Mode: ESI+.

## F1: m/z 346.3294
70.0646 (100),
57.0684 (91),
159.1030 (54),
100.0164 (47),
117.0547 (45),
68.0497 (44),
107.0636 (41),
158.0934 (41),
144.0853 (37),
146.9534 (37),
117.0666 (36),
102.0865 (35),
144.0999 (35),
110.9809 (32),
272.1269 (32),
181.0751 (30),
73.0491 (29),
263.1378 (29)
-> Ion formula C20H44NO3+; adduct and structure open. A better scan would help confirm this. Some main peaks are unassigned, so the spectrum may be mixed. tR 2.2 min.

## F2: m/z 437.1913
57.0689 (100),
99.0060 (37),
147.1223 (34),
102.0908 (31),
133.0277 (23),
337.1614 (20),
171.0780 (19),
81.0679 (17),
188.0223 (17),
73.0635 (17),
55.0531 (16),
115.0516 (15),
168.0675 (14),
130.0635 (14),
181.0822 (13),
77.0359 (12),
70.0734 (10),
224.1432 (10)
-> Tentative composition C24H30NaO6+. A better scan would help confirm this. tR 2.2 min.
Peak formulas, by exact mass: m/z 181.0822 C8H14NaO3+; m/z 171.0780 C10H12NaO+; m/z 133.0277 C8H5O2+; m/z 73.0635 C4H9O+; m/z 57.0689 C4H9+; m/z 55.0531 C4H7+
Structure candidates for C24H30O6 [M+Na]+, most likely first: Eplerenone, COC(=O)C1CC2=CC(=O)CCC2(C)C23OC2CC2(C)C(CCC24CCC(=O)O4)C13 24%; something else 76%

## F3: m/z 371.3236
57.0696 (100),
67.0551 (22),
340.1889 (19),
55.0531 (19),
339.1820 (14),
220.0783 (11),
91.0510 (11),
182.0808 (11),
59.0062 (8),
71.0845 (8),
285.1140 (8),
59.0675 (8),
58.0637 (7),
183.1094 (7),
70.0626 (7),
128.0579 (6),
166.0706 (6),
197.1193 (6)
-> Ion formula C21H43N2O3+; adduct and structure open. A better scan would help confirm this. tR 2.3 min.
Peak formulas, by exact mass: m/z 91.0510 C2H7N2O2+; m/z 71.0845 C5H11+; m/z 67.0551 C5H7+; m/z 58.0637 C3H8N+; m/z 57.0696 C4H9+; m/z 55.0531 C4H7+

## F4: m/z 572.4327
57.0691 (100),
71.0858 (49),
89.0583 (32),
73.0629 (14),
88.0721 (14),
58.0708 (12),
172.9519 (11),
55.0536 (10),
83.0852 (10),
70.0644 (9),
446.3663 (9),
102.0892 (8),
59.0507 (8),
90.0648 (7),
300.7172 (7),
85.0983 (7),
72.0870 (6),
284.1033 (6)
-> [M+NH4]+ of C28H58O10; a weak lead is CCCCCCCCCCOCCOCCOCCOCCOCCOCCOCCOCCOCCO or something close to it. Class: Organooxygen compounds. tR 2.3 min.
Peak formulas, by exact mass: m/z 89.0583 C4H9O2+; m/z 83.0852 C6H11+; m/z 71.0858 C5H11+; m/z 57.0691 C4H9+; m/z 55.0536 C4H7+
Structure candidates for C28H58O10 [M+NH4]+, most likely first: CCCCCCCCCCOCCOCCOCCOCCOCCOCCOCCOCCOCCO 55%; something else 45%

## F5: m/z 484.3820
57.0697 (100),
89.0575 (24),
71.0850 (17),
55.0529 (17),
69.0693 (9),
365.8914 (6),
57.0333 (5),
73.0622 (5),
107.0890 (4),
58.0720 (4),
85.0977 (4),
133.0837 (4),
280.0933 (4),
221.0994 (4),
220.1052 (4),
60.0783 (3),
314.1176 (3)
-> Likely formula C24H50O8 ([M+NH4]+, ion C24H54NO8+). Class: Organooxygen compounds. A better scan would help confirm this. tR 2.3 min.
Peak formulas, by exact mass: m/z 71.0850 C5H11+; m/z 69.0693 C5H9+; m/z 57.0697 C4H9+; m/z 57.0333 C3H5O+; m/z 55.0529 C4H7+
Structure candidates for C24H50O8 [M+NH4]+, most likely first: CCCCCCCCCCOCCOCCOCCOCCOCCOCCOCCO 39%; something else 61%

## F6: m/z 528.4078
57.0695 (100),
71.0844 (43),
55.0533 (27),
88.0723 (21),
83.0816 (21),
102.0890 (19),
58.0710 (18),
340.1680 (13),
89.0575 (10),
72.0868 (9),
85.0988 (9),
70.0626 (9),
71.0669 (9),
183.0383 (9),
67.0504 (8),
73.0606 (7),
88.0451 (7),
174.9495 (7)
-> Likely formula C26H54O9 ([M+NH4]+, ion C26H58NO9+). tR 2.3 min.
Peak formulas, by exact mass: m/z 71.0844 C5H11+; m/z 57.0695 C4H9+; m/z 55.0533 C4H7+
Structure candidates for C26H54O9 [M+NH4]+, most likely first: CCCCCCCCCCOCCOCCOCCOCCOCCOCCOCCOCCO 41%; something else 59%

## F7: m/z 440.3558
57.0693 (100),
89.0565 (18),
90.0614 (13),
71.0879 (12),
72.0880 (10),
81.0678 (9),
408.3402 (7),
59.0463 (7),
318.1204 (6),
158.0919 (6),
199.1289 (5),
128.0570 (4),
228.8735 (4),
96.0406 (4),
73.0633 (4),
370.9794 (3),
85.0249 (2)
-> [M+NH4]+ of C22H46O7; a weak lead is CCCCCCCCCCOCCOCCOCCOCCOCCOCCO or something close to it. A better scan would help confirm this. tR 2.3 min.
Peak formulas, by exact mass: m/z 57.0693 C4H9+
Structure candidates for C22H46O7 [M+NH4]+, most likely first: CCCCCCCCCCOCCOCCOCCOCCOCCOCCO 65%; something else 35%

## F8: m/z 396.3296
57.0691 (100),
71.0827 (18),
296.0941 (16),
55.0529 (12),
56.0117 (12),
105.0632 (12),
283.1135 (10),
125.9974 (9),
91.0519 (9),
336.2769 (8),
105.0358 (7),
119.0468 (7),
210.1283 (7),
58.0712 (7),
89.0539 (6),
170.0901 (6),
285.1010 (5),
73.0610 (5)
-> Likely formula C20H42O6 ([M+NH4]+, ion C20H46NO6+). Class: Organooxygen compounds. A better scan would help confirm this. tR 2.3 min.
Peak formulas, by exact mass: m/z 57.0691 C4H9+; m/z 55.0529 C4H7+
Structure candidates for C20H42O6 [M+NH4]+, most likely first: 2-[2-[2-[2-(2-decoxyethoxy)ethoxy]ethoxy]ethoxy]ethanol, CCCCCCCCCCOCCOCCOCCOCCOCCO 27%; CCCCCCC(C)CCOCCOCCOCCOCCOCCO 4%; something else 69%

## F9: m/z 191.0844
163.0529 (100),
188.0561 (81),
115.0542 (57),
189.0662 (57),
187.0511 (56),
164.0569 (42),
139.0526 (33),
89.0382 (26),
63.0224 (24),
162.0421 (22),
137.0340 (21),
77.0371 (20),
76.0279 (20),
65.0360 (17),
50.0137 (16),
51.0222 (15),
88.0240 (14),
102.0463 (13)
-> Tentative composition C15H11+. Some main peaks are unassigned, so the spectrum may be mixed. tR 2.3 min.

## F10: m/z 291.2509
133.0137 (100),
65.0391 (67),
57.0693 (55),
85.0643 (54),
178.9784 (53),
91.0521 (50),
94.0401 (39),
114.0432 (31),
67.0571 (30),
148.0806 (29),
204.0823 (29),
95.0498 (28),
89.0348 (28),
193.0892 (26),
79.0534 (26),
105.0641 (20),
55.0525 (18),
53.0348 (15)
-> Tentative composition C16H35O4+. A better scan would help confirm this. Some main peaks are unassigned, so the spectrum may be mixed. tR 2.4 min.

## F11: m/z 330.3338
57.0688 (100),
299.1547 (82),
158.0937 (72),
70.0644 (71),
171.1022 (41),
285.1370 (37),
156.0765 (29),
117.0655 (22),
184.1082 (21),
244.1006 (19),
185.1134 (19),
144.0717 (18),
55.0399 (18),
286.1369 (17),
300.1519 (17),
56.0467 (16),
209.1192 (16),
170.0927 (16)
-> Ion formula C20H44NO2+; adduct and structure open. A better scan would help confirm this. Some main peaks are unassigned, so the spectrum may be mixed. tR 2.4 min.

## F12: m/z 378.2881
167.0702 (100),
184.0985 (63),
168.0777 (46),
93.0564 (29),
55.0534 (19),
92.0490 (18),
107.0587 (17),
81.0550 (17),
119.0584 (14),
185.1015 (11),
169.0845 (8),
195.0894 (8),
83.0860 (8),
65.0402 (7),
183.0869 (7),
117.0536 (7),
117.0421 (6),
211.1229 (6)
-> Small ions: 117.0536 C5H9O3+, 83.0860 C6H11+, 55.0534 C4H7+. tR 2.5 min.

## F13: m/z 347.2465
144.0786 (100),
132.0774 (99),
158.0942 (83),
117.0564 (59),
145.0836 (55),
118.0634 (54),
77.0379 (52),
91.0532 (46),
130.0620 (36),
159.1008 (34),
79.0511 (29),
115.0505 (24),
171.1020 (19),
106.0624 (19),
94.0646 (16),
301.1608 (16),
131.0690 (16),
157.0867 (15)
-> Unknown. tR 2.5 min.

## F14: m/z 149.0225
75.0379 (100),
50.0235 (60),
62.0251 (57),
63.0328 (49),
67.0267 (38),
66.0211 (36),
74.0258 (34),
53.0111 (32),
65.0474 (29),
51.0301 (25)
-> Tentative composition C8H5O3+. A better scan would help confirm this. Some main peaks are unassigned, so the spectrum may be mixed. tR 2.5 min.

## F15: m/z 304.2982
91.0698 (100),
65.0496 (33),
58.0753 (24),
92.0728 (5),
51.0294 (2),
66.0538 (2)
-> Ion formula C21H38N+; adduct and structure open. Some main peaks are unassigned, so the spectrum may be mixed. tR 2.5 min.

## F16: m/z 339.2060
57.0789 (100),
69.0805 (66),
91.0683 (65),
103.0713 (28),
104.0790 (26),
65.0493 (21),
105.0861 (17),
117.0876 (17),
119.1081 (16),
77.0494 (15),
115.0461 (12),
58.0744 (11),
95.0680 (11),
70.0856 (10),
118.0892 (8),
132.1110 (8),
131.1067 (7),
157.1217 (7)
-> Tentative composition C21H27N2O2+. A better scan would help confirm this. Some main peaks are unassigned, so the spectrum may be mixed. tR 2.5 min.

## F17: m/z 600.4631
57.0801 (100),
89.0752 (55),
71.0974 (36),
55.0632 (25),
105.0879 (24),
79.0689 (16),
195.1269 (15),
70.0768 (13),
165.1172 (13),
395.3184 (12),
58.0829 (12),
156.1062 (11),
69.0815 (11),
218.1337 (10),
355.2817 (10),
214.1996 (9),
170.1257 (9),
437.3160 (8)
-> Ion formula C30H66NO10+; adduct and structure open. A better scan would help confirm this. Some main peaks are unassigned, so the spectrum may be mixed. tR 2.5 min.

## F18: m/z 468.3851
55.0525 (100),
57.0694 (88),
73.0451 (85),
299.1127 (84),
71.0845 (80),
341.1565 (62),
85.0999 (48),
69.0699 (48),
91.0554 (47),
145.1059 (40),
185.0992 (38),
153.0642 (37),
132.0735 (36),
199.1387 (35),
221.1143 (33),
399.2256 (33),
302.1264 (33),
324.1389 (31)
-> Tentative composition C24H54NO7+. A better scan would help confirm this. Some main peaks are unassigned, so the spectrum may be mixed. tR 2.6 min.

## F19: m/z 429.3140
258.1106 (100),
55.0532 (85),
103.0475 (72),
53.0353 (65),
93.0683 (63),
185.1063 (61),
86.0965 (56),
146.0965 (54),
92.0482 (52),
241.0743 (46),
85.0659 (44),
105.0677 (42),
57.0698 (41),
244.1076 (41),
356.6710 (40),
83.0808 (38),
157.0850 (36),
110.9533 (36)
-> Small ions: 146.0965 C10H12N+, 86.0965 C5H12N+, 85.0659 C5H9O+, 57.0698 C4H9+, 55.0532 C4H7+. Possible markers: 86.0965 (leucine or isoleucine immonium). tR 2.6 min.

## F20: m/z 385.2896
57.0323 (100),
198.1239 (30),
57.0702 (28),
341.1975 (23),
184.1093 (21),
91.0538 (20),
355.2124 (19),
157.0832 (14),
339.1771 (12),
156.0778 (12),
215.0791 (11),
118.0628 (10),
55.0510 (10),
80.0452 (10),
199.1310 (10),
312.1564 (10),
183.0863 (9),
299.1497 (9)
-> [M+Na]+ of C20H42O5; a weak lead is 3,6,9,12-Tetraoxatetracosan-1-ol, CCCCCCCCCCCCOCCOCCOCCOCCO or something close to it. This ion alone may not settle the call. tR 2.6 min.
Peak formulas, by exact mass: m/z 157.0832 C6H14NaO3+; m/z 91.0538 C7H7+; m/z 57.0702 C4H9+; m/z 57.0323 C3H5O+

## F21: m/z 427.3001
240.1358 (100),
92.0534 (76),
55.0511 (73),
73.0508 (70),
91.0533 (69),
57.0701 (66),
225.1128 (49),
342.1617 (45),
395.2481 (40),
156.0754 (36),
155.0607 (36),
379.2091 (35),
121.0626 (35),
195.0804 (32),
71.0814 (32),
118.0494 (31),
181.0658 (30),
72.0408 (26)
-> Small ions: 118.0494 C4H8NO3+, 57.0701 C4H9+. tR 2.6 min.

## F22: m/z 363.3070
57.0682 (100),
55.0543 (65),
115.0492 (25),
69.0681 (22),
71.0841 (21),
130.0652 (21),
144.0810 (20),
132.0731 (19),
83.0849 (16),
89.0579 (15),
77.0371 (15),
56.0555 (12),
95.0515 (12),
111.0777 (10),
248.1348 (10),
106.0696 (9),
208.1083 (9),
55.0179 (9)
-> [M+H]+ of C20H42O5; a weak lead is 3,6,9,12-Tetraoxatetracosan-1-ol, CCCCCCCCCCCCOCCOCCOCCOCCO or something close to it. A better scan would help confirm this. tR 2.6 min.
Peak formulas, by exact mass: m/z 83.0849 C6H11+; m/z 77.0371 C6H5+; m/z 71.0841 C5H11+; m/z 69.0681 C5H9+; m/z 57.0682 C4H9+; m/z 55.0543 C4H7+; m/z 55.0179 C3H3O+
Structure candidates for C20H42O5 [M+H]+, most likely first: 3,6,9,12-Tetraoxatetracosan-1-ol, CCCCCCCCCCCCOCCOCCOCCOCCO 38%; something else 62%

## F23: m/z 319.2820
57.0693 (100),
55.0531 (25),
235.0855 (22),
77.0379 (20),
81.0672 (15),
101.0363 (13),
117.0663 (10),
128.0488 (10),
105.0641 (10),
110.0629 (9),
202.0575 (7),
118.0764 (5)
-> Candidate ion formulas, none certain: C18H39O4+ (score 0.32, explains 44%). Small ions: 105.0641 C3H9N2O2+, 57.0693 C4H9+, 55.0531 C4H7+. tR 2.6 min.

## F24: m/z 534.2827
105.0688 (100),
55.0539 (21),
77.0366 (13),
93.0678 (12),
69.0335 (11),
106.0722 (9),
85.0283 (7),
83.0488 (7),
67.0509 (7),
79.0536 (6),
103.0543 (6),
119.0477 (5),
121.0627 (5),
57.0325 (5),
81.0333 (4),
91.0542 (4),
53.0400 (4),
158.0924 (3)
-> Candidate ion formulas, none certain: C27H45NNaO6S+ (score 0.12, explains 95%). Small ions: 103.0543 C8H7+, 85.0283 C4H5O2+, 55.0539 C4H7+. tR 2.7 min.

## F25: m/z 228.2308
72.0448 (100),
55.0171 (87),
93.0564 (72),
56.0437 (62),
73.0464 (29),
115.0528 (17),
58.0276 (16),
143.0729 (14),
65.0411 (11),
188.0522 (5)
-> Ion formula C14H30NO+; adduct and structure open. A better scan would help confirm this. tR 2.7 min.

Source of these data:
Species: Antarctic bacteria
MS platform: Agilent QTOF
Treatment: sodium nitroprusside (SNP)
Medium: ES
Dataset: Genomic and metabolomic analysis of Antarctic bacteria revealed culture and elicitation conditions for the production of antimicrobial compounds
